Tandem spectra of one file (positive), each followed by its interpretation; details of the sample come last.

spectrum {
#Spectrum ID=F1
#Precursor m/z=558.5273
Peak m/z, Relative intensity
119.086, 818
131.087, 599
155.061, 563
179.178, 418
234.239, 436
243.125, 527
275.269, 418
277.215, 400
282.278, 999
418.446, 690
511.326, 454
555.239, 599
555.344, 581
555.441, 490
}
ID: Best ion formula, uncertain: C37H68NO2+. Another ion of the same compound would help confirm this. Retention 10.0 min.

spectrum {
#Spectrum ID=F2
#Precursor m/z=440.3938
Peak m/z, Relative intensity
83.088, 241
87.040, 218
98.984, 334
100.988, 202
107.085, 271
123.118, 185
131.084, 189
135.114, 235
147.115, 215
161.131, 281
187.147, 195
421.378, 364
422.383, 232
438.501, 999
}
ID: Neutral losses: H2O to 422.383. Small ions: 107.085 C8H11+. Retention 8.9 min.

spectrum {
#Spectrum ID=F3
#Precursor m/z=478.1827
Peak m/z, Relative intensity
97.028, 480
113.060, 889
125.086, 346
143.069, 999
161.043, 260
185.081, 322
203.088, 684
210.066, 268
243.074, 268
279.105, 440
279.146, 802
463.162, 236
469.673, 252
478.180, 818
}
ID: Small ions: 97.028 C5H5O2+. Retention 1.5 min.

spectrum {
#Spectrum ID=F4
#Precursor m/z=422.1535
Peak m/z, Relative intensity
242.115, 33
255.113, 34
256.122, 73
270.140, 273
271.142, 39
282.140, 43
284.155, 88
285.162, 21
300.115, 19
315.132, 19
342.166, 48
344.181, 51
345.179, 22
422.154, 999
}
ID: [M+H]+ of C20H24FN3O4S; a weak lead is CC(C)c1nc(N(C)S(C)(=O)=O)nc(-c2ccc(F)cc2)c1C=CC1OCCO1 or something close to it. Estimated probability 0.52. Retention 5.4 min.
Peaks:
- 422.154 C20H25FN3O4S+ precursor
- 345.179 C19H25N2O4+ (CFNS lost)
- 300.115 C16H18N3OS+
- 284.155 C17H19FN3+
- 282.140 C17H17FN3+
- 270.140 C16H17FN3+
- 255.113 C12H16FN2O3+

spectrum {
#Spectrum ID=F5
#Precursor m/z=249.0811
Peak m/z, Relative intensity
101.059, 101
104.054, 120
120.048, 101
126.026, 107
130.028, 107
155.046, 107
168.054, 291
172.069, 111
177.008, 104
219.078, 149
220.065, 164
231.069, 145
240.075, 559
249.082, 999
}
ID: Neutral losses: H2O to 231.069. Retention 1.8 min.

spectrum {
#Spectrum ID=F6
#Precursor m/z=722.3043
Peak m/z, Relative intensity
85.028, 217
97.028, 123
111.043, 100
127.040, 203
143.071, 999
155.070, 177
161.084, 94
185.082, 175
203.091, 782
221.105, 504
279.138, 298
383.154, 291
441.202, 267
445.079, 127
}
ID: Small ions: 155.070 C8H11O3+, 85.028 C4H5O2+. Retention 2.3 min.

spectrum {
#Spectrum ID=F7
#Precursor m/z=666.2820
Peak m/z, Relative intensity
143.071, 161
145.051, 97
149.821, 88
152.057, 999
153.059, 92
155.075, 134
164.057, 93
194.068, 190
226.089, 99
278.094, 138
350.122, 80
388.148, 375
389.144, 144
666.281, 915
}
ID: Small ions: 145.051 C7H5N4+, 143.071 C7H11O3+. Retention 2.1 min.

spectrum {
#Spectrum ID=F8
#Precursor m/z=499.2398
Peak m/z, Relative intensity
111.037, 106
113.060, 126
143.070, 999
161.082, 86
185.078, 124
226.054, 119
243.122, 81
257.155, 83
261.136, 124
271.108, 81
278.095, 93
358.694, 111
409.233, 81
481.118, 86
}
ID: Small ions: 143.070 C7H11O3+, 113.060 C6H9O2+. Retention 2.2 min.

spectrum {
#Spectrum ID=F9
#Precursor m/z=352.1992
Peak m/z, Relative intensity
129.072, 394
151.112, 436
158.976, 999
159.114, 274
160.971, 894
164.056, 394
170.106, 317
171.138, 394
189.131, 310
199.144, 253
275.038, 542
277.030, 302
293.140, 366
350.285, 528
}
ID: Small ions: 171.138 C10H19O2+, 151.112 C10H15O+. Retention 4.3 min.

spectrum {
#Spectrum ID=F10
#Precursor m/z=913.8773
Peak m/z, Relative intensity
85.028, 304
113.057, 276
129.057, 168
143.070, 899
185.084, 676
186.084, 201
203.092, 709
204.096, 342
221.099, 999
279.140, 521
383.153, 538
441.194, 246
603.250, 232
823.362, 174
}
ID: Small ions: 143.070 C7H11O3+, 85.028 C4H5O2+. Retention 2.3 min.

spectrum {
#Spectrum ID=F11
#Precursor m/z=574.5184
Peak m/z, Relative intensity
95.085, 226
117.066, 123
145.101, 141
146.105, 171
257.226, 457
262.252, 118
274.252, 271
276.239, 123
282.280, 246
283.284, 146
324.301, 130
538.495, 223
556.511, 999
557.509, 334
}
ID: Best ion formula, uncertain: C37H68NO3+. Retention 9.5 min.

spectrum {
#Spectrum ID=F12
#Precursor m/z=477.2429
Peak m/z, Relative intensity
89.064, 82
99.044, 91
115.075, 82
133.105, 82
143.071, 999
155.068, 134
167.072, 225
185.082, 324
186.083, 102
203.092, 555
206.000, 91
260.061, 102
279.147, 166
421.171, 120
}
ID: Small ions: 115.075 C6H11O2+, 99.044 C5H7O2+. Retention 1.3 min.

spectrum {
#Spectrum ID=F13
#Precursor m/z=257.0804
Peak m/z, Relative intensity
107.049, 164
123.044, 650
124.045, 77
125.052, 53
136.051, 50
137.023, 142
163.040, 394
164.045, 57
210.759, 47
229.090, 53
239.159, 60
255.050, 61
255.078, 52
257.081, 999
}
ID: [M+H]+ of C15H12O4; probably isoliquiritigenin, O=C(C=Cc1ccc(O)cc1)c1ccc(O)cc1O or a near isomer. Class: Linear 1,3-diarylpropanoids. A better scan would help confirm this. Estimated probability 0.80. Retention 3.5 min.
Peaks:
- 257.081 C15H13O4+ precursor
- 137.023 C7H5O3+
- 123.044 C7H7O2+
- 107.049 C7H7O+
Chance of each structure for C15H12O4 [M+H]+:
- isoliquiritigenin, O=C(C=Cc1ccc(O)cc1)c1ccc(O)cc1O (0.38)
- Liquiritigenin, O=C1CC(c2ccc(O)cc2)Oc2cc(O)ccc21 (0.11)
- other (0.51)

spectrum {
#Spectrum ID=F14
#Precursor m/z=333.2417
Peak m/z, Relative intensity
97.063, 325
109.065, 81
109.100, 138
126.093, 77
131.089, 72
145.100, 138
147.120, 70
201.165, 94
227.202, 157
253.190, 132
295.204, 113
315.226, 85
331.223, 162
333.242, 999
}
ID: Best ion formula, uncertain: C21H33O3+. Retention 4.4 min.

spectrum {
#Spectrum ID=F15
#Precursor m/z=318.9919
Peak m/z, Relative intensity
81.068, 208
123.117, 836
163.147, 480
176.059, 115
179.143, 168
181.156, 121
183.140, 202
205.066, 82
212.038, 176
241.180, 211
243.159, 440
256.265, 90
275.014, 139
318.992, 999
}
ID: Unknown. Retention 5.0 min.

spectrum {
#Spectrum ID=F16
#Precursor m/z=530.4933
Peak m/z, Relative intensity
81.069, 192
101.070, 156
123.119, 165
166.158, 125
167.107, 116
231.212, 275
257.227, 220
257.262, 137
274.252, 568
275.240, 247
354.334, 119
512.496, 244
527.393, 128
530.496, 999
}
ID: Small ions: 166.158 C11H20N+, 81.069 C6H9+. Retention 9.4 min.

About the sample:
Source: Homo sapiens
MS platform: maXis impact HD
This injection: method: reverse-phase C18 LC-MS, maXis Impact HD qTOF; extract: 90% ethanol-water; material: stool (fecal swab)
Study: American Gut Phase 1 - Metabolomics
